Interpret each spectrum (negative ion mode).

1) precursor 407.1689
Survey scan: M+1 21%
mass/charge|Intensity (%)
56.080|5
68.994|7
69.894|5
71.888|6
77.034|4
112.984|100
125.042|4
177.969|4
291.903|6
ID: Ion formula C19H26F3O6-; adduct and structure open. Another ion of the same compound would help confirm this. Observed at 26.2 min. CE 21.5.

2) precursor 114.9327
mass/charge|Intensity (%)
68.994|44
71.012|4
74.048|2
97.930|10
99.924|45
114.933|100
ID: Likely inorganic or metal-containing ion. This scan alone may not settle the call. Confidence 0.78. The spectrum may be mixed. Observed at 26.2 min. CE 21.5.

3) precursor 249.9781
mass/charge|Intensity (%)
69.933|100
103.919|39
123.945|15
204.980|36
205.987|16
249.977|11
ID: Likely inorganic or metal-containing ion. Confidence 0.65. Observed at 26.2 min. CE 21.5.

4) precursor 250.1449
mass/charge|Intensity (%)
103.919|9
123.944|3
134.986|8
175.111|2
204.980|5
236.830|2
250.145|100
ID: Likely inorganic or metal-containing ion. This scan alone may not settle the call. Confidence 0.78. The spectrum may be mixed. Observed at 26.2 min. CE 21.5.

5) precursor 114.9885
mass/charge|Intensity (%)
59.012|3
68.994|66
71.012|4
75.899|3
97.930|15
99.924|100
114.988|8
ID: Likely inorganic or metal-containing ion. This scan alone may not settle the call. Confidence 0.78. The spectrum may be mixed. Observed at 26.1 min. CE 21.5.

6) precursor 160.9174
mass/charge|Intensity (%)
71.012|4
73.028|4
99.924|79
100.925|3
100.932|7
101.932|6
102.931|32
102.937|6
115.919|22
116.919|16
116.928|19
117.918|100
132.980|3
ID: Likely inorganic or metal-containing ion. Confidence 0.80. The spectrum may be mixed. Observed at 26.2 min. CE 21.5.

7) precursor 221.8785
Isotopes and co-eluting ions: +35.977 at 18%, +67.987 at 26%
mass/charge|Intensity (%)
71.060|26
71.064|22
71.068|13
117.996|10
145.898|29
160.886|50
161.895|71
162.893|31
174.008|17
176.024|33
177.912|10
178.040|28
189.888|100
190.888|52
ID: Likely inorganic or metal-containing ion. Confidence 0.80. Observed at 26.2 min. CE 21.5.

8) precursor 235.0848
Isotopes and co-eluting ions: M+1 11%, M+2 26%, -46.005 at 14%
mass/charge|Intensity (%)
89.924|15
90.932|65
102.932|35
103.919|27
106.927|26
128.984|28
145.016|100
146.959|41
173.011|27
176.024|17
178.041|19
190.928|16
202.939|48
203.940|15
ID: Likely inorganic or metal-containing ion. This scan alone may not settle the call. Confidence 0.78. Observed at 26.2 min. CE 21.5.

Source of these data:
Species: Solanum lycopersicum
Mass spectrometer: Thermo Q Exactive Plus Orbitrap
Study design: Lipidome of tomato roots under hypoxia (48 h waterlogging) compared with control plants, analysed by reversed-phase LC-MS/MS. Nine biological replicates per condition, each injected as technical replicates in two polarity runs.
Treatment: control (no waterlogging)
Strain: Moneymaker
Method: C30 reversed phase, negative mode
Extract: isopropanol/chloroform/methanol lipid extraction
Material: roots
Study: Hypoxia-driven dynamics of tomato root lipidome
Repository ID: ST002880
